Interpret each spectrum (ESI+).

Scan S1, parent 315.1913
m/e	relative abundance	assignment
282.4131	4
271.6786	5
224.2948	11
156.1012	16
132.1019	29	C6H14NO2+ (loss of C9H13NO3)
106.3866	4
95.2282	4
89.7010	4
86.0969	100	C5H12N+
85.2700	4
53.8576	4
Ion C15H27N2O5+, likely [M+H]+ of C15H26N2O5; structure open. Likely class: Carboxylic acids and derivatives. Observed at 3.6 min.

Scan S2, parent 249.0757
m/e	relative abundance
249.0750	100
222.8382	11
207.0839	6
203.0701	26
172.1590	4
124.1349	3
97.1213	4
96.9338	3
Ion formula probably C13H13O5+. Observed at 3.0 min.

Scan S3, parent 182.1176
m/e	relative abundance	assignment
182.1171	15	C10H16NO2+ precursor
165.0697	4
164.0700	3
156.9983	4
144.0653	4
139.9821	22
116.9663	19
114.0552	100	C5H8NO2+ (loss of C5H8)
98.0600	4	C5H8NO+ (loss of C5H8O)
86.0603	7	C4H8NO+ (loss of C6H8O)
69.0704	39	C5H9+ (loss of C5H7NO2)
55.0548	3
Ion C10H16NO2+, likely [M+H]+ of C10H15NO2; structure open. This scan alone may not settle the call. Observed at 3.3 min.

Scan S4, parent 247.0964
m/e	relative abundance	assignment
247.0952	7	C14H15O4+ precursor
222.8936	9
222.8691	9
199.0765	9	C13H11O2+ (loss of CH4O2)
185.0596	100	C12H9O2+ (loss of C2H6O2)
157.0644	8	C11H9O+ (loss of C3H6O3)
129.0703	25	C10H9+ (loss of C4H6O4)
124.0871	88
110.1072	5
55.0188	14	C3H3O+ (loss of C11H12O3)
The ion is C14H15O4+. This scan alone may not settle the call. Observed at 3.4 min.

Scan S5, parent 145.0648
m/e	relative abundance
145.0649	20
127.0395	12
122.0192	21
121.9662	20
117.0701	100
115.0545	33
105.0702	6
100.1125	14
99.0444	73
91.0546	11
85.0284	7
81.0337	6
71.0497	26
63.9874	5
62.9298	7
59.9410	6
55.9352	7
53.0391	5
The ion is C10H9O+. Observed at 2.9 min.

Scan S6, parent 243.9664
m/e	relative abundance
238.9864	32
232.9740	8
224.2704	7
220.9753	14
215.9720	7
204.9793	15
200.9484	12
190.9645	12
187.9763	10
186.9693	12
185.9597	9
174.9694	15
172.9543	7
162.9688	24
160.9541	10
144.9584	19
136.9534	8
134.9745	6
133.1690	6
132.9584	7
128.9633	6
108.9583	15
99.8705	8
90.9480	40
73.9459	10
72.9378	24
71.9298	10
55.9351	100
Likely inorganic or metal-containing ion. Observed at 0.4 min.

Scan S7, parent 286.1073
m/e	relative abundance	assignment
286.1063	7	C16H16NO4+ precursor
278.9152	6
268.1156	10
265.2737	6
258.1123	44	C15H16NO3+ (loss of CO)
226.0856	37
219.9571	12
219.9313	20
198.0914	100	C13H12NO+ (loss of C3H4O3)
181.0645	20	C13H9O+ (loss of C3H7NO3)
174.9902	8
138.8545	6
Ion C16H16NO4+, likely [M+H]+ of C16H15NO4; structure open. Observed at 2.8 min.

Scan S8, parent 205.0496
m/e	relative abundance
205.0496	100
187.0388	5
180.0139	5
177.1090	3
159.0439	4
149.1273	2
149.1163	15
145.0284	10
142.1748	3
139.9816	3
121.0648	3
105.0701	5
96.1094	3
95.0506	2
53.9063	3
Ion C11H9O4+, likely [M+H]+ of C11H8O4; structure open. Observed at 3.0 min.

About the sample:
Listed for the study as a whole: Botrytis cinerea, Bacillus subtilis
Acquired on: Q Exactive HF
Run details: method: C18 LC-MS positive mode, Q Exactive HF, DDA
Study: Botrytis-Bacillus - Interaction
